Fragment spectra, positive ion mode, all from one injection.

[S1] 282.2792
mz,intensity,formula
69.0696,40,C5H9+
81.0695,27,C6H9+
83.0853,41,C6H11+
95.0852,21,C7H11+
97.0646,15,C6H9O+
97.1011,60,C7H13+
100.0755,18,C5H10NO+
107.0850,17,C8H11+
109.1011,20,C8H13+
111.0802,13,C7H11O+
111.1165,23,C8H15+
114.0912,22,C6H12NO+
121.1009,24,C9H13+
125.0960,18,C8H13O+
128.1071,14,C7H14NO+
135.1171,33,C10H15+
149.1323,26,C11H17+
153.1268,17,C10H17O+
163.1479,17,
199.9658,72,
214.0403,9,
236.1030,12,
247.2440,41,
262.0410,17,
265.2524,27,C18H33O+ loss of NH3
266.0348,13,
267.1161,30,
282.2795,100,C18H36NO+ precursor
Result: Composition C18H36NO+; not identified further. Confidence 1.00. Elutes at 20.7 min.

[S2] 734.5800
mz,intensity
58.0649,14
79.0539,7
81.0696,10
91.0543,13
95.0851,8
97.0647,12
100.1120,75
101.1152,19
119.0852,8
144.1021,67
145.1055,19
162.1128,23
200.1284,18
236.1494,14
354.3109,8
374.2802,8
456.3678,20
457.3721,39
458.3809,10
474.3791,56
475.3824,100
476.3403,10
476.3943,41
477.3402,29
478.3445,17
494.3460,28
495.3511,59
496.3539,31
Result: Low-mass fragments fit 162.1128 C7H16NO3+, 144.1021 C7H14NO2+, 119.0852 C9H11+, 100.1120 C6H14N+, 97.0647 C6H9O+, 95.0851 C7H11+, 91.0543 C7H7+, 81.0696 C6H9+, 79.0539 C6H7+, 58.0649 C3H8N+. No confident formula. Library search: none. Elutes at 20.7 min.

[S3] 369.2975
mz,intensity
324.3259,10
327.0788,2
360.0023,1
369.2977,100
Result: Composition C20H42NaO4+; not identified further. This ion alone may not settle the call. Elutes at 21.0 min.

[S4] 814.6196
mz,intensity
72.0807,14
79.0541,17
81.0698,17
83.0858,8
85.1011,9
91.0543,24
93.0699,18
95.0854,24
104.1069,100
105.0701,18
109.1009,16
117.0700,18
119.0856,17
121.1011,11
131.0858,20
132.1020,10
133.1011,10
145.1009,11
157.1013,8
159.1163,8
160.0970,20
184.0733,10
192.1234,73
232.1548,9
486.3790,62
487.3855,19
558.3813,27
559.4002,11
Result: Low-mass fragments fit 160.0970 C7H14NO3+, 159.1163 C12H15+, 157.1013 C12H13+, 145.1009 C11H13+, 133.1011 C10H13+, 132.1020 C6H14NO2+, 131.0858 C10H11+, 121.1011 C9H13+, 119.0856 C9H11+, 117.0700 C9H9+, 109.1009 C8H13+, 105.0701 C8H9+, 104.1069 C5H14NO+, 95.0854 C7H11+, 93.0699 C7H9+, 91.0543 C7H7+, 85.1011 C6H13+, 83.0858 C6H11+, 81.0698 C6H9+, 79.0541 C6H7+, 72.0807 C4H10N+. Often a marker: 104.1069 (choline), 91.0543 (benzyl or tropylium); isomers are possible. No confident formula. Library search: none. Elutes at 21.0 min.

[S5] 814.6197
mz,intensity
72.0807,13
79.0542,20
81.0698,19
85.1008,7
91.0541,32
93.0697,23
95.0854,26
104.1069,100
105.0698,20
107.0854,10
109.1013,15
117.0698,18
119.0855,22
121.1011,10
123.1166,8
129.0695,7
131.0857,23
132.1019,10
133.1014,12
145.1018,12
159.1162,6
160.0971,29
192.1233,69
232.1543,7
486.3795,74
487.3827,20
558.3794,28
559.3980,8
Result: Low-mass fragments fit 160.0971 C7H14NO3+, 133.1014 C10H13+, 132.1019 C6H14NO2+, 131.0857 C10H11+, 129.0695 C10H9+, 123.1166 C9H15+, 121.1011 C9H13+, 119.0855 C9H11+, 117.0698 C9H9+, 109.1013 C8H13+, 107.0854 C8H11+, 105.0698 C8H9+, 104.1069 C5H14NO+, 95.0854 C7H11+, 93.0697 C7H9+, 91.0541 C7H7+, 85.1008 C6H13+, 81.0698 C6H9+, 79.0542 C6H7+, 72.0807 C4H10N+. Often a marker: 104.1069 (choline), 91.0541 (benzyl or tropylium); isomers are possible. No confident formula. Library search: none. Elutes at 21.0 min.

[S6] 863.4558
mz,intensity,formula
54.8949,8,
60.9784,8,
68.0342,8,
80.9654,9,
109.9573,8,
130.9423,8,
184.0734,23,C9H12O4+•
230.0398,9,
230.0600,8,
257.0212,9,
289.7162,11,
292.0670,8,
395.2245,31,
414.3173,9,
455.4920,9,
465.8880,9,
478.3059,8,
521.3033,16,C34H42NaO3+
605.1484,9,
644.1061,10,
691.4464,16,
693.4303,41,
696.1410,10,
735.4415,14,
737.2937,20,
737.4261,100,
738.4326,32,
842.4512,9,
Result: Ion C47H68NaO13+, likely [M+Na]+ of C47H68O13; structure open. This ion alone may not settle the call. Confidence 0.86. Elutes at 21.1 min.

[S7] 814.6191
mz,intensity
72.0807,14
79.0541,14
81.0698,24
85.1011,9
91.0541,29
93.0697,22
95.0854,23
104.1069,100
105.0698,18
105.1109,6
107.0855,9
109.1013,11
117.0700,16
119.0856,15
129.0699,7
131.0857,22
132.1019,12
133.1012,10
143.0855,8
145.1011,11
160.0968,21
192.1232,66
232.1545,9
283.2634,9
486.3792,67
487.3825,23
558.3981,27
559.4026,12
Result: Low-mass fragments fit 160.0968 C7H14NO3+, 145.1011 C11H13+, 143.0855 C11H11+, 133.1012 C10H13+, 132.1019 C6H14NO2+, 131.0857 C10H11+, 129.0699 C10H9+, 119.0856 C9H11+, 117.0700 C9H9+, 109.1013 C8H13+, 107.0855 C8H11+, 105.0698 C8H9+, 104.1069 C5H14NO+, 95.0854 C7H11+, 93.0697 C7H9+, 91.0541 C7H7+, 85.1011 C6H13+, 81.0698 C6H9+, 79.0541 C6H7+, 72.0807 C4H10N+. Often a marker: 104.1069 (choline), 91.0541 (benzyl or tropylium); isomers are possible. No confident formula. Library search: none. Elutes at 21.2 min.

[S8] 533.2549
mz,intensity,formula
500.2215,7,
505.2631,9,
515.1498,5,
515.1821,6,
515.2452,100,C33H31N4O2+ loss of H2O
516.2483,35,
533.2555,29,C33H33N4O3+ precursor
Result: Ion formula probably C33H33N4O3+. Confidence 0.60. Elutes at 21.3 min.

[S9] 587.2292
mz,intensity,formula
81.0696,5,C6H9+
95.0857,9,C7H11+
455.2235,23,C31H27N4+
456.2322,9,C33H30NO+
481.2027,14,C32H25N4O+
482.2102,30,
483.2183,68,C32H27N4O+
484.2256,33,
486.2155,5,
487.2148,17,C33H29NO3+•
496.1900,11,C34H26NO3+ loss of CH5N3O2
499.2157,13,C34H29NO3+•
500.2196,15,
501.2362,5,
511.2133,100,C33H27N4O2+ loss of C2H4O3
512.2242,8,
513.2053,8,
527.2081,55,C33H27N4O3+ loss of C2H4O2
528.2277,6,C34H30N3O3+ loss of CHNO2
543.2391,42,C34H31N4O3+ loss of CO2
544.2583,4,
587.2299,76,C35H31N4O5+ precursor
Result: Ion C35H31N4O5+, likely [M+H]+ of C35H30N4O5; structure open. Confidence 0.73. Elutes at 21.4 min.
Possible structures for C35H30N4O5 [M+H]+ (probability): C=CC1=C(C)c2cc3[nH]c(c(C=CC(=O)O)c3C)c3c4nc(cc5[nH]c(cc1n2)c(C)c5C=C)C(C)=C4C(=O)C3C(=O)OC (0.44); other (0.56)

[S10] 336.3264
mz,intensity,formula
67.0542,18,C5H7+
69.0698,38,C5H9+
81.0698,64,C6H9+
83.0855,62,C6H11+
95.0855,98,C7H11+
97.1012,69,C7H13+
100.0757,20,C5H10NO+
107.0856,23,C8H11+
109.1013,81,C8H13+
111.0804,17,C7H11O+
111.1169,37,C8H15+
114.0915,29,C6H12NO+
121.1013,38,C9H13+
123.1170,52,C9H15+
128.1072,28,C7H14NO+
133.1014,23,C10H13+
135.1171,43,C10H15+
137.1327,30,C10H17+
147.1171,25,C11H15+
149.1328,30,C11H17+
161.1329,24,C12H17+
163.1487,21,C12H19+
175.1485,22,C13H19+
189.1640,17,
301.2895,70,C22H37+ loss of H2O + NH3
319.3000,100,C22H39O+ loss of NH3
320.3040,19,
336.3268,38,C22H42NO+ precursor
Result: A weak lead: FA 22:2 amide, C22H41NO, [M+H]+. Confidence 0.60. Elutes at 21.6 min.

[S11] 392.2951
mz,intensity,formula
173.1205,7,
280.1705,81,C19H22NO+
281.1739,16,
335.2255,5,
336.2332,85,C23H30NO+ loss of C4H8
337.2366,22,
392.2961,100,C27H38NO+ precursor
Result: Ion C27H38NO+, likely [M+H]+ of C27H37NO; structure open. Confidence 0.80. Elutes at 21.7 min.

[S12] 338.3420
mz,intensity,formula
57.0698,22,C4H9+
69.0699,56,C5H9+
71.0855,32,C5H11+
81.0699,43,C6H9+
83.0855,89,C6H11+
85.1012,27,C6H13+
95.0856,61,C7H11+
97.0648,29,C6H9O+
97.1012,100,C7H13+
100.0758,43,C5H10NO+
107.0856,26,C8H11+
109.1013,45,C8H13+
111.0806,35,C7H11O+
111.1169,54,C8H15+
114.0915,57,C6H12NO+
121.1014,44,C9H13+
123.1171,25,C9H15+
125.0963,28,C8H13O+
128.1073,38,C7H14NO+
135.1171,57,C10H15+
139.1121,22,C9H15O+
142.1230,21,C8H16NO+
149.1329,46,C11H17+
163.1485,26,C12H19+
177.1641,19,C13H21+
303.3055,40,C22H39+ loss of H2O + NH3
321.3158,26,C22H41O+ loss of NH3
338.3428,64,C22H44NO+ precursor
Result: Ion C22H44NO+, likely [M+H]+ of C22H43NO; structure open. Likely class: Fatty Acyls. Confidence 0.96. Elutes at 22.1 min.

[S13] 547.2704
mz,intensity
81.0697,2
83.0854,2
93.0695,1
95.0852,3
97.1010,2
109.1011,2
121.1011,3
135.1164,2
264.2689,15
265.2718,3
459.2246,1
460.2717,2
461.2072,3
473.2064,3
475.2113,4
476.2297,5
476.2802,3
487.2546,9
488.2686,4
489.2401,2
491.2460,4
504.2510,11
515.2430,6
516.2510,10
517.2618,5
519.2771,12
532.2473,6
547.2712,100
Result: Losses from the precursor: CH4O to 515.2430. Low-mass fragments fit 135.1164 C10H15+, 121.1011 C9H13+, 109.1011 C8H13+, 97.1010 C7H13+, 95.0852 C7H11+, 93.0695 C7H9+, 83.0854 C6H11+, 81.0697 C6H9+. Formula candidates: C21H43N2O14+ (score 0.11, explains 69%). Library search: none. Elutes at 22.2 min.

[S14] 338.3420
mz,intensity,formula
57.0697,22,C4H9+
69.0697,54,C5H9+
71.0853,32,C5H11+
81.0697,42,C6H9+
83.0853,84,C6H11+
85.1009,25,C6H13+
95.0853,63,C7H11+
97.0646,27,C6H9O+
97.1009,100,C7H13+
100.0755,37,C5H10NO+
107.0854,28,C8H11+
109.1010,41,C8H13+
111.0803,34,C7H11O+
111.1167,50,C8H15+
114.0912,50,C6H12NO+
121.1011,40,C9H13+
123.1167,25,C9H15+
125.0960,27,C8H13O+
128.1069,36,C7H14NO+
135.1169,66,C10H15+
139.1119,22,C9H15O+
142.1225,23,C8H16NO+
149.1325,58,C11H17+
153.1272,19,C10H17O+
163.1481,31,C12H19+
303.3045,50,C22H39+ loss of H2O + NH3
321.3152,33,C22H41O+ loss of NH3
338.3421,52,C22H44NO+ precursor
Result: Ion C22H44NO+, likely [M+H]+ of C22H43NO; structure open. Confidence 0.97. Elutes at 22.3 min.

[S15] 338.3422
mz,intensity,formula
69.0698,57,C5H9+
71.0853,33,C5H11+
81.0697,43,C6H9+
83.0854,87,C6H11+
85.1014,21,C6H13+
93.0702,19,C7H9+
95.0854,70,C7H11+
97.0650,25,C6H9O+
97.1010,100,C7H13+
100.0756,38,C5H10NO+
107.0859,19,C8H11+
109.1012,39,C8H13+
111.0804,30,C7H11O+
111.1168,56,C8H15+
114.0912,55,C6H12NO+
121.1011,46,C9H13+
123.1170,29,C9H15+
125.0967,23,C8H13O+
128.1068,36,C7H14NO+
135.1169,65,C10H15+
139.1121,22,C9H15O+
142.1233,20,C8H16NO+
149.1328,53,C11H17+
156.1389,24,C9H18NO+
163.1483,27,C12H19+
303.3039,51,C22H39+ loss of H2O + NH3
321.3151,36,C22H41O+ loss of NH3
338.3420,81,C22H44NO+ precursor
Result: Ion C22H44NO+, likely [M+H]+ of C22H43NO; structure open. Likely class: Fatty Acyls. Confidence 0.96. Elutes at 22.4 min.

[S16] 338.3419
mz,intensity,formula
57.0696,18,C4H9+
69.0698,50,C5H9+
71.0853,33,C5H11+
81.0699,38,C6H9+
83.0854,81,C6H11+
85.1008,26,C6H13+
93.0703,17,C7H9+
95.0853,56,C7H11+
97.0650,22,C6H9O+
97.1010,86,C7H13+
100.0754,30,C5H10NO+
107.0858,17,C8H11+
109.1010,38,C8H13+
111.0805,30,C7H11O+
111.1168,43,C8H15+
114.0913,47,C6H12NO+
121.1013,42,C9H13+
123.1168,23,C9H15+
125.0965,26,C8H13O+
128.1073,45,C7H14NO+
135.1167,60,C10H15+
142.1232,21,C8H16NO+
149.1322,41,C11H17+
153.1282,19,C10H17O+
163.1480,27,C12H19+
303.3048,36,C22H39+ loss of H2O + NH3
321.3185,22,
338.3420,100,C22H44NO+ precursor
Result: Ion C22H44NO+, likely [M+H]+ of C22H43NO; structure open. Confidence 0.96. Elutes at 22.4 min.

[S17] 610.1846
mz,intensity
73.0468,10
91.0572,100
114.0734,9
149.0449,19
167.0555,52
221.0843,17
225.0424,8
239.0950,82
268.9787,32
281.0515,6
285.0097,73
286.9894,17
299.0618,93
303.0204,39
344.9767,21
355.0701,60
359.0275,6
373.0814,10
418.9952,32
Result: Reads as siloxane background ion. Confidence 0.95. Elutes at 22.5 min.

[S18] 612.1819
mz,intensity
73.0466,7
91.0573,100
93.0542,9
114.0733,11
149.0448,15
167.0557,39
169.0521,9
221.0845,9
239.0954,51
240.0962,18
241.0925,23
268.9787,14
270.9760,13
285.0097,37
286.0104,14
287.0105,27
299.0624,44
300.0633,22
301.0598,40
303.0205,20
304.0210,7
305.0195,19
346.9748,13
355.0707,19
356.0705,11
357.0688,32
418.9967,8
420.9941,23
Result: Reads as siloxane background ion. A better scan would help confirm this. Confidence 0.66. Elutes at 22.5 min.

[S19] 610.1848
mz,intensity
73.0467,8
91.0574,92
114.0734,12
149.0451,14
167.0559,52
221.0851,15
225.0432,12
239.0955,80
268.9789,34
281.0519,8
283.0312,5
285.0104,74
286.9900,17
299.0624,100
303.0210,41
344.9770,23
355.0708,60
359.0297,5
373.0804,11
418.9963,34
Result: Reads as siloxane background ion. Confidence 0.95. Elutes at 22.6 min.

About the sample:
Source given for the study: environmental samples
Mass spectrometer: Q Exactive
Preparation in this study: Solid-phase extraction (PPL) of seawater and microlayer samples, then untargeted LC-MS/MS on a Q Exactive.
Extract: solid-phase extraction (PPL)
Setting: seaspray mesocosm
Material: total organic matter
Dataset: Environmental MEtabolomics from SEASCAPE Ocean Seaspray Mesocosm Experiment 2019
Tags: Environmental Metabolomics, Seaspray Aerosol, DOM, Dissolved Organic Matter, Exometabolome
